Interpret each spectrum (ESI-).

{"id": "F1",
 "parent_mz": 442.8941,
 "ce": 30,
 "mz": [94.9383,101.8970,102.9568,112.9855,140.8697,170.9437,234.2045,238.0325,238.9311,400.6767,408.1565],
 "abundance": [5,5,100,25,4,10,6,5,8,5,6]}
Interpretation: Likely inorganic or metal-containing ion. Estimated probability 0.80. It comes off at 270 s.

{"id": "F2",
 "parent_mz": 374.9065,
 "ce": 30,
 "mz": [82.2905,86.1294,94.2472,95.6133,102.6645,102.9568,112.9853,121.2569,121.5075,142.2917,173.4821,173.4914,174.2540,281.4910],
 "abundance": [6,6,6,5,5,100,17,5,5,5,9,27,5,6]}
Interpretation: Likely salt cluster ion: C5H5O10ClNa5-. Estimated probability 0.97. It comes off at 270 s.

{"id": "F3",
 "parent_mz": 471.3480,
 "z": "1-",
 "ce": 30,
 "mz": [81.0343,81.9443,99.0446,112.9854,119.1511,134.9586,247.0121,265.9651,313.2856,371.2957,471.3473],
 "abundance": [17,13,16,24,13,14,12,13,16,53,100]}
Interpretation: Ion formula probably C30H47O4-. A better scan would help confirm this. It comes off at 270 s.

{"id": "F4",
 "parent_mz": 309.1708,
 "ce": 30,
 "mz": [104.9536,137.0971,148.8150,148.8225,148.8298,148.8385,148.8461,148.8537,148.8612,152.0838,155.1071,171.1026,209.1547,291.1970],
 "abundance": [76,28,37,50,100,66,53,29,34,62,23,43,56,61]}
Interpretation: Ion formula probably C17H25O5-. The call may need more than this one scan. Some main peaks are unassigned, so the spectrum may be mixed. The spectrum may be mixed. It comes off at 271 s.

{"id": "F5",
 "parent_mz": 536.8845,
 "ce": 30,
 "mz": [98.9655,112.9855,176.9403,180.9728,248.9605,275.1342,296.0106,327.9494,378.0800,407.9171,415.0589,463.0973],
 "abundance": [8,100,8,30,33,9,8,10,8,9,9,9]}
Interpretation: Likely inorganic or metal-containing ion. Estimated probability 0.80. It comes off at 272 s.

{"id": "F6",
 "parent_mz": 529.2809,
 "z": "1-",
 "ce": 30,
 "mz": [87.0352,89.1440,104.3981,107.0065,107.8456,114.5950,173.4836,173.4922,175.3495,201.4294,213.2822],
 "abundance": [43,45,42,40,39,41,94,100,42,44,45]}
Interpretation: Ion formula probably C30H41O8-. A better scan would help confirm this. Some main peaks are unassigned, so the spectrum may be mixed. It comes off at 273 s.

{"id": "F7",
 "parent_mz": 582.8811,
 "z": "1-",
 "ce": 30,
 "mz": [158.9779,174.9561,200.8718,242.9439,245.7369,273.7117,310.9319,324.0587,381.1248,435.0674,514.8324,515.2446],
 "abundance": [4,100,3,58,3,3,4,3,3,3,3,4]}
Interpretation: Likely inorganic or metal-containing ion. Estimated probability 0.80. It comes off at 273 s.

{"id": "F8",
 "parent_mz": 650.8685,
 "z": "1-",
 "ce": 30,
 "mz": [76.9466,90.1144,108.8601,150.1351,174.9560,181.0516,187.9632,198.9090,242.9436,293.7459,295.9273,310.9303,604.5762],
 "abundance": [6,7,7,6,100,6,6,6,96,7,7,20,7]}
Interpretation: Likely inorganic or metal-containing ion. A better scan would help confirm this. Estimated probability 0.78. It comes off at 274 s.

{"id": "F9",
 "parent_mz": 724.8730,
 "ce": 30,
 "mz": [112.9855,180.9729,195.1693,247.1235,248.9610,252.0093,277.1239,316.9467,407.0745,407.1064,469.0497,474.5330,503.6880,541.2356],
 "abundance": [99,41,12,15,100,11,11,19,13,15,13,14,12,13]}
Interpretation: Likely salt cluster ion: C11H7O18F6Na8-. Estimated probability 0.87. The spectrum may be mixed. It comes off at 274 s.

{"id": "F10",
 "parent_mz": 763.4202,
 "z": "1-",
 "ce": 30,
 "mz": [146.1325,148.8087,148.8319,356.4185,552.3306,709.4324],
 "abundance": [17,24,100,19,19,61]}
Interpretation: Ion formula probably C42H64ClO10-. Another ion of the same compound would help confirm this. Some main peaks are unassigned, so the spectrum may be mixed. It comes off at 276 s.

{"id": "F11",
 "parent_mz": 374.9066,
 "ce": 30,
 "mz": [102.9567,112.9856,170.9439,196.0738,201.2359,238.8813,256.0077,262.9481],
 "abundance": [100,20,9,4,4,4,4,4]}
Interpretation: Likely salt cluster ion: C5H5O10ClNa5-. Estimated probability 0.97. It comes off at 277 s.

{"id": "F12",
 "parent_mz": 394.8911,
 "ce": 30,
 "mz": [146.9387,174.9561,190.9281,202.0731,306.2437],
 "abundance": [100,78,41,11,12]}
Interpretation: Likely inorganic or metal-containing ion. A better scan would help confirm this. Estimated probability 0.78. It comes off at 277 s.

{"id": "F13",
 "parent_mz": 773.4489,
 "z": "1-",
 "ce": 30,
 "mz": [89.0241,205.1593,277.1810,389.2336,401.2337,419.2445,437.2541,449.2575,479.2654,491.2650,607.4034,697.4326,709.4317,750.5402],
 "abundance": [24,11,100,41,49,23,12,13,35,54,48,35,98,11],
 "ann": ["C3H5O3-","C14H21O-","C17H25O3-","C23H33O5-","C24H33O5-","C24H35O6-","C24H37O7-","","C26H39O8-","C27H39O8-","","C41H61O9- loss of C2H4O3","C42H61O9- loss of CH2O2 + H2O",""]}
Interpretation: Ion formula probably C43H65O12-. Estimated probability 0.58. It comes off at 278 s.

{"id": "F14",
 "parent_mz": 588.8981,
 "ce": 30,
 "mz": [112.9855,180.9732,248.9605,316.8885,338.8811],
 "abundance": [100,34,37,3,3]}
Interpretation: Likely inorganic or metal-containing ion. Estimated probability 0.80. It comes off at 278 s.

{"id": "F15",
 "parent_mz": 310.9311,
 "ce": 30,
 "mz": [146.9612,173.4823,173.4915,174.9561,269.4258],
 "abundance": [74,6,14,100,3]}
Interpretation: Likely inorganic or metal-containing ion. A better scan would help confirm this. Estimated probability 0.78. The spectrum may be mixed. It comes off at 281 s.

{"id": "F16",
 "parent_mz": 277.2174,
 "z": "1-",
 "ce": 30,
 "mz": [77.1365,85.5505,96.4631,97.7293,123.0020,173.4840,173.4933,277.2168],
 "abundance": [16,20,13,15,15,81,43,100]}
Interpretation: Ion formula probably C18H29O2-. A better scan would help confirm this. Some main peaks are unassigned, so the spectrum may be mixed. It comes off at 281 s.

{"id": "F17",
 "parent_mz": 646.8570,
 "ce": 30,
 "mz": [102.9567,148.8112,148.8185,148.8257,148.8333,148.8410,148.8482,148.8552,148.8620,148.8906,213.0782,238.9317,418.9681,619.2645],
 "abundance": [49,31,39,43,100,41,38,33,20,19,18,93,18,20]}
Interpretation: Likely inorganic or metal-containing ion. Estimated probability 0.80. It comes off at 281 s.

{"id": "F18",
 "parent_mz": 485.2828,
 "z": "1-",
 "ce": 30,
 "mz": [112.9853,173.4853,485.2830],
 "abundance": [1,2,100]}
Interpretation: Ion formula probably C36H37O-. Possibly formed in the source. It comes off at 281 s.

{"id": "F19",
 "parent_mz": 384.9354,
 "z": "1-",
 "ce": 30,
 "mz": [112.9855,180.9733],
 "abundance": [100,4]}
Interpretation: Likely salt cluster ion: C6O6F9Na2-. Estimated probability 0.96. It comes off at 281 s.

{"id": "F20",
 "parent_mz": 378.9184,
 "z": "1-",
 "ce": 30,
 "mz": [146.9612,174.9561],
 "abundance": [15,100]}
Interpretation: Likely inorganic or metal-containing ion. A better scan would help confirm this. Estimated probability 0.78. It comes off at 282 s.

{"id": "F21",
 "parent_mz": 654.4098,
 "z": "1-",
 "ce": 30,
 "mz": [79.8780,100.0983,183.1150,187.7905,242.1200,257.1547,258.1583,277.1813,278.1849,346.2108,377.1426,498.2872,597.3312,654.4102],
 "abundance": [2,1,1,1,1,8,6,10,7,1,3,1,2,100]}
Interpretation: Ion formula probably C39H57O8-. What was isolated is the M+1 isotope of that ion. It comes off at 283 s.

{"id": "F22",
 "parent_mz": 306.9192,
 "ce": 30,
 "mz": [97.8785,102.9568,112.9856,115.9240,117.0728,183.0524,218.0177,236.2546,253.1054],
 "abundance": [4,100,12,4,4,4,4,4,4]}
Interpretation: Likely inorganic or metal-containing ion. Estimated probability 0.65. It comes off at 284 s.

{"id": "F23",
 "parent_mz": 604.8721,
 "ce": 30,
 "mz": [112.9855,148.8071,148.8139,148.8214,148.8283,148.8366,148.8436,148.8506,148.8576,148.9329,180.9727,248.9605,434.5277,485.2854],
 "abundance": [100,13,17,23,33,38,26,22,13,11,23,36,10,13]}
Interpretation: Likely inorganic or metal-containing ion. Estimated probability 0.80. The spectrum may be mixed. It comes off at 284 s.

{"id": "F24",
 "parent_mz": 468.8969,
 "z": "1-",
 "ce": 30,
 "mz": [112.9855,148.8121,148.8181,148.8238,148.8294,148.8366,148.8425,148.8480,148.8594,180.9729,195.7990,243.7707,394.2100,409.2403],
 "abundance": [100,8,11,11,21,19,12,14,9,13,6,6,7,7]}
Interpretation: Likely inorganic or metal-containing ion. Estimated probability 0.80. It comes off at 286 s.

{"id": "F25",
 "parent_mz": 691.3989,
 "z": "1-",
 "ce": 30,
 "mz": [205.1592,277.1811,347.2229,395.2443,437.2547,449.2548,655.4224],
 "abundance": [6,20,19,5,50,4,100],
 "ann": ["C14H21O-","C17H25O3-","C21H31O4-","C22H35O6-","C24H37O7-","","C39H59O8- loss of HCl"]}
Interpretation: Likely formula C39H60O8 ([M+Cl]-, ion C39H60ClO8-). Estimated probability 0.85. It comes off at 289 s.
Structure candidates for C39H60O8 [M+Cl]-, most likely first: CC(C)(C)c1cc(CCC(=O)OCC(CO)(CO)COC(=O)CCc2cc(C(C)(C)C)c(O)c(C(C)(C)C)c2)cc(C(C)(C)C)c1O: 0.50; CC(C)(C)c1cc(CCC(=O)OCOCCCOCOC(=O)CCc2cc(C(C)(C)C)c(O)c(C(C)(C)C)c2)cc(C(C)(C)C)c1O: 0.03; CC(COCOC(=O)CCc1cc(C(C)(C)C)c(O)c(C(C)(C)C)c1)OCOC(=O)CCc1cc(C(C)(C)C)c(O)c(C(C)(C)C)c1: 0.03; other: 0.44

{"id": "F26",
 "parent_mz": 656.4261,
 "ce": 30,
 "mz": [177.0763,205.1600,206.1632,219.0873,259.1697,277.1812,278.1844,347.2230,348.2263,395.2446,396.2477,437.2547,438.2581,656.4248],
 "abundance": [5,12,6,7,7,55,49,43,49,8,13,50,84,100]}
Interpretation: Composition C39H59O8-; not identified further. What was isolated is the M+1 isotope of that ion. It comes off at 289 s.

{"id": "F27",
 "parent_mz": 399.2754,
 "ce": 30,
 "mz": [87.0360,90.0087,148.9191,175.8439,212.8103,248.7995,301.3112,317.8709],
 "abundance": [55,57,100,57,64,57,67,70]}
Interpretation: Ion formula probably C22H39O6-. A better scan would help confirm this. Some main peaks are unassigned, so the spectrum may be mixed. It comes off at 290 s.

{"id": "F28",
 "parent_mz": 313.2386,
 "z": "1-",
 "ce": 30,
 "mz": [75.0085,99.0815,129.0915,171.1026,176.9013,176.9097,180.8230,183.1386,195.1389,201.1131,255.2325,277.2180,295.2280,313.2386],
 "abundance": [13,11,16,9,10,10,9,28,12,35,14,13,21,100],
 "ann": ["C2H3O3-","C6H11O-","C7H13O2-","C9H15O3-","","","","C11H19O2-","C12H19O2-","C10H17O4-","C16H31O2- loss of C2H2O2","C18H29O2- loss of 2 H2O","C18H31O3- loss of H2O","precursor"]}
Interpretation: Probably FA 18:1;O2, C18H34O4, as [M-H]-. Estimated probability 0.74. It comes off at 291 s.

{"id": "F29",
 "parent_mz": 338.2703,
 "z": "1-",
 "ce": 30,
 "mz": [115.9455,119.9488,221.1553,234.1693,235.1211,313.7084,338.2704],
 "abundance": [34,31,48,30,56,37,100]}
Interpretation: Ion formula probably C20H36NO3-. Some main peaks are unassigned, so the spectrum may be mixed. It comes off at 291 s.

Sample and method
Species: Helicoverpa armigera
Acquired on: Thermo Fusion Tribrid Orbitrap
Study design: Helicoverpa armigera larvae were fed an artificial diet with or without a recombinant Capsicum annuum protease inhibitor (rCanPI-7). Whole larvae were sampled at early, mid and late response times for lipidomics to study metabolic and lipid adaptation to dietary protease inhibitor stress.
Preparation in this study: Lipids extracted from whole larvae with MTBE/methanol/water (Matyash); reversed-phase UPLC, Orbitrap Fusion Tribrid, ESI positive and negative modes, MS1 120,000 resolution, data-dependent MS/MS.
Time: mid response (12-24 h)
Method: negative mode
Material: whole larvae
Medium: artificial diet
Treatment: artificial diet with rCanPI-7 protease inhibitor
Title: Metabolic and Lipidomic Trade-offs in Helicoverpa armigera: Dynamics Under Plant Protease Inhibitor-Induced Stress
